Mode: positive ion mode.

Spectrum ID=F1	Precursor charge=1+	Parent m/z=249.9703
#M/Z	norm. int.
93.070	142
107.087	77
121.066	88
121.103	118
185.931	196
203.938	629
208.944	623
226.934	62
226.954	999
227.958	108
Formula: undetermined. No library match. It comes off at 252 s.

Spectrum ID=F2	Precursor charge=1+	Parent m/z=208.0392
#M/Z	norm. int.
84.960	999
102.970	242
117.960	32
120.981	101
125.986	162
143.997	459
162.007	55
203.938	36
Likely calcium adduct ion: CaC7H10N3O2+. It comes off at 253 s.

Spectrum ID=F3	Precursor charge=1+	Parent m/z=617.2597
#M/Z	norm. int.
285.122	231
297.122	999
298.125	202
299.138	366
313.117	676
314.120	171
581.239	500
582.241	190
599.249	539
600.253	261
Ion formula probably C33H37N4O8+. Another ion of the same compound would help confirm this. It comes off at 253 s.
Peak assignments: 285.122 C16H17N2O3+; 297.122 C17H17N2O3+; 299.138 C17H19N2O3+; 313.117 C17H17N2O4+; 581.239 C33H33N4O6+ loss of 2 H2O; 599.249 C33H35N4O7+ loss of H2O

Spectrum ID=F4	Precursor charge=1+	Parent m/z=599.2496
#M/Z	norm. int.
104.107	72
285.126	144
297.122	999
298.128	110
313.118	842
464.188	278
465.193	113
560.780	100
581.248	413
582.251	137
Ion formula probably C33H35N4O7+. It comes off at 253 s.
Peak assignments: 104.107 C5H14NO+; 297.122 C17H17N2O3+; 298.128 C14H20NO6+; 313.118 C17H17N2O4+; 464.188 C30H26NO4+ loss of C3H9N3O3

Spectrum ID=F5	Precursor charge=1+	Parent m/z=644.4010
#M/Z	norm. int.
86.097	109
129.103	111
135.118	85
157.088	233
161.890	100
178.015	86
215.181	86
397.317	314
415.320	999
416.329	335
Low-mass fragments fit 135.118 C10H15+, 86.097 C5H12N+. Formula: undetermined. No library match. It comes off at 254 s.

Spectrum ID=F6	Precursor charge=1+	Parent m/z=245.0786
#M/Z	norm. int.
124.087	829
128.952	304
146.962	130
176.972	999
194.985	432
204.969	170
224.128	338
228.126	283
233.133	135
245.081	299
Ion formula C12H14NaO4+; adduct and structure open. Another ion of the same compound would help confirm this. Some main peaks are unassigned, so the spectrum may be mixed. It comes off at 255 s.

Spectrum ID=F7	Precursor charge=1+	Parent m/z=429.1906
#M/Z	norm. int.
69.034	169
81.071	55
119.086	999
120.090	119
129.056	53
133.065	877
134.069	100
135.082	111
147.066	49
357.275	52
Ion formula probably C24H29O7+. It comes off at 256 s.
Peak assignments: 69.034 C4H5O+; 81.071 C6H9+; 119.086 C9H11+; 133.065 C9H9O+

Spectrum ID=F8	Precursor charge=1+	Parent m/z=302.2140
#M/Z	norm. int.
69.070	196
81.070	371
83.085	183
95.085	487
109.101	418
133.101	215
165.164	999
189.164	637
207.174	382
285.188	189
Ion formula probably C16H32NO2S+. This scan alone may not settle the call. It comes off at 256 s.
Peak assignments: 69.070 C5H9+; 81.070 C6H9+; 83.085 C6H11+; 95.085 C7H11+; 109.101 C8H13+ loss of C8H19NO2S; 133.101 C10H13+ loss of C6H19NO2S; 165.164 C12H21+ loss of C4H11NO2S; 189.164 C14H21+ loss of C2H11NO2S; 207.174 C14H23O+ loss of C2H9NOS; 285.188 C16H29O2S+ loss of NH3

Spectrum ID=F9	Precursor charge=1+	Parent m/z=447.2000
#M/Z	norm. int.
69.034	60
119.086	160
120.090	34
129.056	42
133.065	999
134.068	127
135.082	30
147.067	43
C24H31O8+; most likely C24H30O8 as [M+H]+. No structure assigned. Class: Benzene and substituted derivatives. It comes off at 257 s.
Peak assignments: 69.034 C4H5O+; 119.086 C9H11+; 133.065 C9H9O+

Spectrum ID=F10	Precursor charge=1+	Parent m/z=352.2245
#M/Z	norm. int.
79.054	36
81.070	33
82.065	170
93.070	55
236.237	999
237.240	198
Ion formula C16H35NO5P+; adduct and structure open. It comes off at 257 s.

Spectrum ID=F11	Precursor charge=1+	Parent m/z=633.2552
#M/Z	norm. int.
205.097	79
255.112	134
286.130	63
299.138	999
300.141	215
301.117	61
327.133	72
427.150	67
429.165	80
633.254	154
Ion formula probably C33H37N4O9+. It comes off at 259 s.
Peak assignments: 205.097 C11H13N2O2+; 255.112 C15H15N2O2+; 286.130 C13H20NO6+; 299.138 C17H19N2O3+; 301.117 C16H17N2O4+; 327.133 C18H19N2O4+; 427.150 C22H23N2O7+; 429.165 C22H25N2O7+; 633.254 C33H37N4O9+ precursor

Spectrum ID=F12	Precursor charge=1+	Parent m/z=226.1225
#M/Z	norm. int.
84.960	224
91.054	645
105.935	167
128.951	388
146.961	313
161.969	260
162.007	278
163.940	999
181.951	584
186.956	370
Ion formula probably C15H16NO+. Some main peaks are unassigned, so the spectrum may be mixed. It comes off at 259 s.

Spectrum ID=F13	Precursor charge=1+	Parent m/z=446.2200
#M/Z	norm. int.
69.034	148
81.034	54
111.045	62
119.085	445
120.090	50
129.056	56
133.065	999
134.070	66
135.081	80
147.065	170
Low-mass fragments fit 135.081 C9H11O+, 119.085 C9H11+, 81.034 C5H5O+, 69.034 C4H5O+. Formula: undetermined. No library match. It comes off at 259 s.

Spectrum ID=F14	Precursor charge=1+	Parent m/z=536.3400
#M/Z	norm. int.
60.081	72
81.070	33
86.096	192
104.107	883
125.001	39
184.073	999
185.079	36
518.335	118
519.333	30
Low-mass fragments fit 104.107 C5H14NO+, 86.096 C5H12N+, 60.081 C3H10N+. Possible markers: 104.107 (choline). Ranked ion formulas (unconfirmed): C24H51NNaO10+ (77% of fragment height). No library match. It comes off at 260 s.

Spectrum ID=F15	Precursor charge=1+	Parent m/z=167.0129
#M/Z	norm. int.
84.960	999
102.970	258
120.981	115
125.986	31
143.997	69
Likely inorganic or metal-containing ion. It comes off at 261 s.

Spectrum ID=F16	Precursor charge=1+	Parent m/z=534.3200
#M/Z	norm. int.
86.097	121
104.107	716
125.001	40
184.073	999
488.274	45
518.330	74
Likely the lipid PC 18:2 (C26H48NO8P, [M+H]+). It comes off at 262 s.
Peak assignments: 86.097 C5H12N+; 104.107 C5H14NO+; 125.001 C2H6O4P+; 184.073 C5H15NO4P+; 488.274 C24H43NO7P+ loss of C2H6O

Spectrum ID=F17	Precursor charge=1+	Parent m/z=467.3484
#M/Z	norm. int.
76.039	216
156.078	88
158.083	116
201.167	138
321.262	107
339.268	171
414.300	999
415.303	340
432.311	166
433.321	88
[M+NH4]+ of C26H43NO5; probably Glycoursodeoxycholic acid, CC(CCC(=O)NCC(=O)O)C1CCC2C3C(O)CC4CC(O)CCC4(C)C3CCC12C or a near isomer. Class: Steroids and steroid derivatives. It comes off at 262 s.
Peak assignments: 76.039 C2H6NO2+; 158.083 C10H10N2+•; 321.262 C17H37O5+ loss of C9H10N2; 339.268 C24H35O+ loss of C2H12N2O4; 414.300 C26H40NO3+ loss of 2 H2O + NH3; 432.311 C26H42NO4+ loss of H2O + NH3

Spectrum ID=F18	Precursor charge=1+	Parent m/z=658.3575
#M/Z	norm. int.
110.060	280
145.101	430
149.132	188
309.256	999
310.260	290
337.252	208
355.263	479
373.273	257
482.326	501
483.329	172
C36H52NO10+; most likely C36H51NO10 as [M+H]+. No structure assigned. It comes off at 263 s.
Ranked candidates for C36H51NO10 [M+H]+: CC(CCC(=O)Nc1ccc(OC2OC(C(=O)O)C(O)C(O)C2O)cc1)C1CCC2C3CCC4CC(O)CCC4(C)C3CC(=O)C12C (in silico) (17%); none of these (83%)
Peak assignments: 110.060 C6H8NO+; 145.101 C11H13+; 149.132 C11H17+; 309.256 C23H33+; 337.252 C24H33O+; 355.263 C24H35O2+; 373.273 C24H37O3+; 482.326 C30H44NO4+ loss of C6H8O6

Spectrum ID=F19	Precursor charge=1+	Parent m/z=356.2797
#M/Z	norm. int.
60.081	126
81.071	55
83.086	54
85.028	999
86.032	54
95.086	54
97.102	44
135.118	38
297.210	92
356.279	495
Likely the lipid CAR 13:1 (C20H38NO4, [M]+). It comes off at 263 s.
Peak assignments: 60.081 C3H10N+; 81.071 C6H9+; 83.086 C6H11+; 85.028 C4H5O2+; 95.086 C7H11+; 97.102 C7H13+; 356.279 C20H38NO4+ precursor

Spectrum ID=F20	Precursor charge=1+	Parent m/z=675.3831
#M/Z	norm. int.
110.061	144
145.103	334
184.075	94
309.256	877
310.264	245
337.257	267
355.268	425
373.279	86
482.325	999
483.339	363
Ion formula probably C36H55N2O10+. Another ion of the same compound would help confirm this. It comes off at 263 s.
Peak assignments: 110.061 C6H8NO+; 184.075 C12H10NO+; 309.256 C23H33+; 310.264 C23H34+•; 337.257 C17H37O6+; 482.325 C30H44NO4+ loss of C6H11NO6

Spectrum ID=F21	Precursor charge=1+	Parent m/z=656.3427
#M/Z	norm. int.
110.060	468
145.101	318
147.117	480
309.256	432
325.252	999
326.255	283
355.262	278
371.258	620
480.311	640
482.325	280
Precursor loses C6H8O6 to 480.311. Low-mass fragments fit 147.117 C11H15+, 145.101 C11H13+. Ranked ion formulas (unconfirmed): C36H50NO10+ (91% of fragment height). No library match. It comes off at 264 s.

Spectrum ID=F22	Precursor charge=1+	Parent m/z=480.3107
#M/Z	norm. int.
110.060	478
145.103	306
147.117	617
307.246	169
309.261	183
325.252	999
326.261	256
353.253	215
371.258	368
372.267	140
C30H42NO4+; most likely C30H41NO4 as [M+H]+. No structure assigned. It comes off at 264 s.
Ranked candidates for C30H41NO4 [M+H]+: CC(CCC(=O)Nc1ccc(O)cc1)C1CCC2C3CCC4CC(=O)CCC4(C)C3CC(=O)C12C (in silico) (9%); CC(CCC(=O)Nc1ccccc1O)C1CCC2C3CCC4CC(=O)CCC4(C)C3CC(=O)C12C (in silico) (6%); none of these (85%)
Peak assignments: 110.060 C6H8NO+; 147.117 C11H15+; 325.252 C23H33O+ loss of C7H9NO3; 326.261 C23H34O+•; 371.258 C24H35O3+ loss of C6H7NO; 372.267 C27H34N+ loss of C3H8O4

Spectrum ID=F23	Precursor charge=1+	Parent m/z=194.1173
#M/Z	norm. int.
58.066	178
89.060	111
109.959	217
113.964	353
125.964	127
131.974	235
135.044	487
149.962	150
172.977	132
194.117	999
Ion formula probably C11H16NO2+. It comes off at 264 s.

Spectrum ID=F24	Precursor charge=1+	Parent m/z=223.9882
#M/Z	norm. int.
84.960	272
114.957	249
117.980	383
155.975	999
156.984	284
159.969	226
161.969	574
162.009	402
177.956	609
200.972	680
Likely inorganic or metal-containing ion. It comes off at 265 s.

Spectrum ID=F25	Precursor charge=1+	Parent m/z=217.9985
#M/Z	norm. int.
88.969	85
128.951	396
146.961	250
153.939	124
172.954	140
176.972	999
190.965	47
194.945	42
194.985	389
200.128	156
Likely inorganic or metal-containing ion. It comes off at 267 s.

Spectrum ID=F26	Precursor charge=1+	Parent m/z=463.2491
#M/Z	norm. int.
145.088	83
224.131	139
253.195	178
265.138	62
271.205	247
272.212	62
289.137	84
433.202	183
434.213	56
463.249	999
Ion formula C30H31N4O+; adduct and structure open. This scan alone may not settle the call. It comes off at 267 s.
Peak assignments: 145.088 C10H11N+•; 224.131 C15H16N2+•; 253.195 C19H25+; 433.202 C28H25N4O+ loss of C2H6; 463.249 C30H31N4O+ precursor

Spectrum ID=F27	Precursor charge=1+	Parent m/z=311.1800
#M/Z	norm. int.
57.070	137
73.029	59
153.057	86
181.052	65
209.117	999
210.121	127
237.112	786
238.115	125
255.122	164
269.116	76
Low-mass fragments fit 73.029 C3H5O2+, 57.070 C4H9+. Formula: undetermined. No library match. It comes off at 267 s.

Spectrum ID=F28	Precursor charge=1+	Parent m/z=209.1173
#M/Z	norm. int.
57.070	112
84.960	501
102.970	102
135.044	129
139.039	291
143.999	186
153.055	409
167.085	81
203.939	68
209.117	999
Ion formula probably C12H17O3+. Possibly formed in the source. It comes off at 269 s.

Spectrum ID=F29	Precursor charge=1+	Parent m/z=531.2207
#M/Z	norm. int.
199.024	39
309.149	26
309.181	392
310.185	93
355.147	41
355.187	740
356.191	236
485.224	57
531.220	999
C26H36NaO10+; most likely C26H36O10 as [M+Na]+. No structure assigned. It comes off at 270 s.
Peak assignments: 199.024 C8H7O6+; 309.181 C19H26NaO2+; 355.187 C20H28NaO4+ loss of C6H8O6; 531.220 C26H36NaO10+ precursor

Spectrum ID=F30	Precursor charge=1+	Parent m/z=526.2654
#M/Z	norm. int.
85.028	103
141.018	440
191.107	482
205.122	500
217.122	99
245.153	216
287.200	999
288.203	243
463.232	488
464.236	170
C26H40NO10+; most likely C26H36O10 as [M+NH4]+. No structure assigned. Class: Prenol lipids. It comes off at 270 s.
Peak assignments: 85.028 C4H5O2+; 141.018 C6H5O4+; 191.107 C12H15O2+; 205.122 C13H17O2+; 217.122 C14H17O2+; 245.153 C16H21O2+; 287.200 C19H27O2+; 463.232 C25H35O8+ loss of CH5NO2

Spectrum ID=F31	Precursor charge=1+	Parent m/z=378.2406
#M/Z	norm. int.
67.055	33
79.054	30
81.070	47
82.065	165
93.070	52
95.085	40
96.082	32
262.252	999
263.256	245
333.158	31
Ion formula C18H37NO5P+; adduct and structure open. It comes off at 270 s.

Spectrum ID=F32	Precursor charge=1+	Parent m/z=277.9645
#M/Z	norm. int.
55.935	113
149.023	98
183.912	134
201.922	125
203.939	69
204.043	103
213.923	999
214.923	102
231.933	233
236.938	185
Likely inorganic or metal-containing ion. It comes off at 272 s.

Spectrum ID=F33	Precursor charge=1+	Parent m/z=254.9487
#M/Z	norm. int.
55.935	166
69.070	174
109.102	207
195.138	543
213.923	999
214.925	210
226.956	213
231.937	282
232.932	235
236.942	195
Likely inorganic or metal-containing ion. It comes off at 273 s.

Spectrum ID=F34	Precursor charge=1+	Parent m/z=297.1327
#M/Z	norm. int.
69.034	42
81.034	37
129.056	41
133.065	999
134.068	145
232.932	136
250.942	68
C15H21O6+; most likely C15H20O6 as [M+H]+. No structure assigned. It comes off at 273 s.
Peak assignments: 69.034 C4H5O+; 133.065 C9H9O+ loss of C6H12O5

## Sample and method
Organism: Homo sapiens
Instrument: Q Exactive
Preparation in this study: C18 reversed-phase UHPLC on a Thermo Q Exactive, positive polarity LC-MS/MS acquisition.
This injection: method: C18 RP-UHPLC, positive mode, Q Exactive; material: blood plasma
Title: ONR HumanStudy
Repository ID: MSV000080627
